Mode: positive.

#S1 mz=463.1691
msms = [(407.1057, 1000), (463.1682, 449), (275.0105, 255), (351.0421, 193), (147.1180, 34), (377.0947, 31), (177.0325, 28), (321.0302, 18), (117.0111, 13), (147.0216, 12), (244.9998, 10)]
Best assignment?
Precursor loses C4H8 to 407.1057. Tentative formulas, best first: C20H33O8P2+ (score 0.32, explains 100%). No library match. Elutes at 305 s.

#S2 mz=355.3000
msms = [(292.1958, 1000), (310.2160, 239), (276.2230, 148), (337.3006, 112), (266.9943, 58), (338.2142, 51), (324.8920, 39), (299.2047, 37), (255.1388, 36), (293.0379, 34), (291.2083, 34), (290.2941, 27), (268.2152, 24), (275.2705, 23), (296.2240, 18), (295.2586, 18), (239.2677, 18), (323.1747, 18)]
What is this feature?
Reads as siloxane background ion. This scan alone may not settle the call. Elutes at 313 s.

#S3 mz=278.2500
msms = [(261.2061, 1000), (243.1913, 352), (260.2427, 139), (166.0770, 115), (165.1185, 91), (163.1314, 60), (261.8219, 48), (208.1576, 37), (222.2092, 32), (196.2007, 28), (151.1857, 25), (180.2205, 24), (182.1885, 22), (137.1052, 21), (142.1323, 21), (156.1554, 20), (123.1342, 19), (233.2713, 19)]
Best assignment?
Composition C18H32NO+; not identified further. This scan alone may not settle the call. Elutes at 314 s.

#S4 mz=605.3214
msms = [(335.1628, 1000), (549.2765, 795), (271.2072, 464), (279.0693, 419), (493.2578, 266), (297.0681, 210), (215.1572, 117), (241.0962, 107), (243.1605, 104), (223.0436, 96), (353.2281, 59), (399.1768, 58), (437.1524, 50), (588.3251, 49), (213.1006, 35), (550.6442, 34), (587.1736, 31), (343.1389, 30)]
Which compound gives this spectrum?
Composition C33H51O6P2+; not identified further. This scan alone may not settle the call. Elutes at 320 s.

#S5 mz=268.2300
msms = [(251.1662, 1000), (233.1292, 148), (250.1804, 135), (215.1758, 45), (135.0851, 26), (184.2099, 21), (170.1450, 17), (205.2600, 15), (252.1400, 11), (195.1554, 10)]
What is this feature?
Composition C16H30NO2+; not identified further. This scan alone may not settle the call. Much of the strong signal is not assigned to this ion. Elutes at 328 s.

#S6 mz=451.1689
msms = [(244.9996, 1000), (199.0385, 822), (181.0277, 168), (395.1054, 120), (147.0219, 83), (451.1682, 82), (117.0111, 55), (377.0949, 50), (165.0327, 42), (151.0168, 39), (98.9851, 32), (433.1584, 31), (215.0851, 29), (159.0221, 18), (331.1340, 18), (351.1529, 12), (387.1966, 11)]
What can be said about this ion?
Tentative composition C19H33O8P2+. Elutes at 340 s.
Peaks: m/z 147.0219 C5H8O3P+; m/z 165.0327 C5H10O4P+; m/z 181.0277 C5H10O5P+; m/z 244.9996 C5H11O7P2+; m/z 377.0949 C15H23O7P2+ (loss of C4H10O); m/z 395.1054 C15H25O8P2+ (loss of C4H8); m/z 451.1682 C19H33O8P2+ (precursor)

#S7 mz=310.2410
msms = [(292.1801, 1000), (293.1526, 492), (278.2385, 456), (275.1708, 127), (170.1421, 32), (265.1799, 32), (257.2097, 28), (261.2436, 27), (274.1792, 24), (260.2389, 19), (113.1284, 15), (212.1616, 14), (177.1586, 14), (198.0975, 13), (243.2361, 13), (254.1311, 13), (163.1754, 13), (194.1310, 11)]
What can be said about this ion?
Composition C18H32NO3+; not identified further. This scan alone may not settle the call. Much of the strong signal is not assigned to this ion. Elutes at 342 s.

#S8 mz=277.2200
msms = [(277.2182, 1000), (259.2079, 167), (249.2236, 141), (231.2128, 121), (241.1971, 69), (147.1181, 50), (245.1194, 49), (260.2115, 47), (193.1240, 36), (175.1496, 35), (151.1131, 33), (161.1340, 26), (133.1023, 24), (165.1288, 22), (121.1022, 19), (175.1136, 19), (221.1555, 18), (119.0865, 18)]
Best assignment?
Tentative composition C18H29O2+. Elutes at 365 s.
Peaks: m/z 119.0865 C9H11+; m/z 121.1022 C9H13+; m/z 133.1023 C10H13+; m/z 147.1181 C11H15+; m/z 151.1131 C10H15O+; m/z 161.1340 C12H17+; m/z 165.1288 C11H17O+; m/z 175.1136 C12H15O+; m/z 175.1496 C13H19+; m/z 193.1240 C12H17O2+ (loss of C6H12); m/z 221.1555 C14H21O2+ (loss of C4H8); m/z 231.2128 C17H27+ (loss of CH2O2); m/z 241.1971 C18H25+ (loss of 2 H2O); m/z 249.2236 C17H29O+ (loss of CO); m/z 259.2079 C18H27O+ (loss of H2O); m/z 277.2182 C18H29O2+ (precursor)

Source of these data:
Organism or sample type: Mus musculus
Instrument: LTQ Orbitrap Velos
Preparation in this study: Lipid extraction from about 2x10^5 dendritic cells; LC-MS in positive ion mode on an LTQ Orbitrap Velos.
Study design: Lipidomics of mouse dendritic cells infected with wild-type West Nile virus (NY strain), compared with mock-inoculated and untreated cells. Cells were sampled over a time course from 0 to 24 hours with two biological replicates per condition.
Material: dendritic cells
Time: 0 h
Method: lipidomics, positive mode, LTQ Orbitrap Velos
Treatment: untreated
Dataset: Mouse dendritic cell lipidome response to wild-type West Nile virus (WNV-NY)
